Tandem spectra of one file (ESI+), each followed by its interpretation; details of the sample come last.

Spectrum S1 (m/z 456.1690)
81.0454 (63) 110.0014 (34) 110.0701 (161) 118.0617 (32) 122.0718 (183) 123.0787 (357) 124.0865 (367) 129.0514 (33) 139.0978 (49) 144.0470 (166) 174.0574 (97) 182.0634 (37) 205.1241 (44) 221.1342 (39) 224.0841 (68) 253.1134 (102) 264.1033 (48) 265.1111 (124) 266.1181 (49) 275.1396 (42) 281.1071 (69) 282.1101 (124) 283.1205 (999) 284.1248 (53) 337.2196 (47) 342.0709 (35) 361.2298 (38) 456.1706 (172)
Ranked ion formulas (unconfirmed): C22H26N5O4S+ (score 0.13, explains 91%). Small ions: 124.0865 C6H10N3+, 81.0454 C4H5N2+. It comes off at 78 s.

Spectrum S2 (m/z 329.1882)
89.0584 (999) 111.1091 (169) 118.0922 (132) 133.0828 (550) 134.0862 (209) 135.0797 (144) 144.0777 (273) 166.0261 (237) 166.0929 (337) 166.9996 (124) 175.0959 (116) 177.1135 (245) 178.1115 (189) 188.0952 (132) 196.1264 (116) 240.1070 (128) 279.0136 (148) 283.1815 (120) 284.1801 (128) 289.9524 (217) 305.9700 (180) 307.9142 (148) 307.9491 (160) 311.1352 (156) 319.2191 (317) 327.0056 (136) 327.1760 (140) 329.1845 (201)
Precursor loses CH2O2 to 283.1815. It comes off at 125 s.

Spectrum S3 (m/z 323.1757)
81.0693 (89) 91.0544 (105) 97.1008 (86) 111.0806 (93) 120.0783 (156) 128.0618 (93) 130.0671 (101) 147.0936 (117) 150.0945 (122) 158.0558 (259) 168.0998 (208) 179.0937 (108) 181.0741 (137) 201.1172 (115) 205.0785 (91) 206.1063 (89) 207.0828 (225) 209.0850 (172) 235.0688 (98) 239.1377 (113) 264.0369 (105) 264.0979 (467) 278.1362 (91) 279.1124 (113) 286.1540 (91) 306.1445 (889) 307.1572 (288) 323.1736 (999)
Small ions: 111.0806 C7H11O+, 97.1008 C7H13+, 91.0544 C7H7+, 81.0693 C6H9+. It comes off at 160 s.

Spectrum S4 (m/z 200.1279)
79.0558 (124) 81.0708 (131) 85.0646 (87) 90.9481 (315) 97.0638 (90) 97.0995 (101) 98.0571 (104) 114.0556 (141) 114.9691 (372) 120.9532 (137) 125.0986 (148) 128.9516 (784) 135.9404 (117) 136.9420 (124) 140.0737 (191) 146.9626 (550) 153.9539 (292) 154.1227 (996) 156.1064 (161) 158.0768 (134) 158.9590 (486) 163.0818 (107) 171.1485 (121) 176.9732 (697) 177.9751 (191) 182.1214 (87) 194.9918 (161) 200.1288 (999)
The ion is C10H18NO3+. Much of the strong signal is not assigned to this ion. It comes off at 116 s.

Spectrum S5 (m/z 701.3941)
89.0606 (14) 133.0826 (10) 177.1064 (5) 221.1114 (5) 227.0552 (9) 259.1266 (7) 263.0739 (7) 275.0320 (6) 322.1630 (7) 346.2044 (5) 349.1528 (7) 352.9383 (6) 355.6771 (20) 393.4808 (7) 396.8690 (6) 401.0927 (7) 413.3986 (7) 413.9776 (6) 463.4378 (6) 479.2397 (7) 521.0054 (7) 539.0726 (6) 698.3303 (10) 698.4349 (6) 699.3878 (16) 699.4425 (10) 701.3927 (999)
The ion is C30H62NaO16+. Another ion of the same compound would help confirm this. It comes off at 131 s.

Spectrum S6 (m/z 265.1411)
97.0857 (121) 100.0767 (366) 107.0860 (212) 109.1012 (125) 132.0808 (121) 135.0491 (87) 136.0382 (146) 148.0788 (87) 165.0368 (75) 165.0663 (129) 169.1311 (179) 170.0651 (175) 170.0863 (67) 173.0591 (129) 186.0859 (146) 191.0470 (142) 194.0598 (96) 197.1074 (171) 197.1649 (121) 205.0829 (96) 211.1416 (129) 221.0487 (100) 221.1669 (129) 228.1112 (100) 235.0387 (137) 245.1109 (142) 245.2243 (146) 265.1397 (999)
Best ion formula, uncertain: C13H22NaO4+. Another ion of the same compound would help confirm this. It comes off at 163 s.

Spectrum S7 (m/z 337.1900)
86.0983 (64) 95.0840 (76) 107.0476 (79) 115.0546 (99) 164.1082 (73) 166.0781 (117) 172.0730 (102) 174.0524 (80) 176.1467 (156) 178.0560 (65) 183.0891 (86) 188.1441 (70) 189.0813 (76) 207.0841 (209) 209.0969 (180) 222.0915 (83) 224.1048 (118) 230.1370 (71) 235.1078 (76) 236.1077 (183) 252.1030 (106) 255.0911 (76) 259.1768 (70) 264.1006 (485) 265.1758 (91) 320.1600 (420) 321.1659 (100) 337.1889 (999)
Best ion formula, uncertain: C21H25N2O2+. It comes off at 160 s.

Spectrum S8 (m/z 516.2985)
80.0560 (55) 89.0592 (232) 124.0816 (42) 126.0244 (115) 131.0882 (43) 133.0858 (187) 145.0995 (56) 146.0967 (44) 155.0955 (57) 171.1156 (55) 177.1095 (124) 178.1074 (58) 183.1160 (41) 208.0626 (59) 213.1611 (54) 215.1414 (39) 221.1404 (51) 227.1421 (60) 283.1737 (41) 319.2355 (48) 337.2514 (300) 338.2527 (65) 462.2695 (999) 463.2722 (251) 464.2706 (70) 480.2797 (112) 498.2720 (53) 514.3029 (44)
The ion is C26H46NO7S+. It comes off at 165 s.

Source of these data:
Organism or sample type: Homo sapiens
MS platform: maXis
Extract: 90% ethanol
Material: feces (swab extract)
Method: RP C18 LC-MS/MS positive, maXis qTOF
Data set: AMG 500 antibiotics 09222016
Accession: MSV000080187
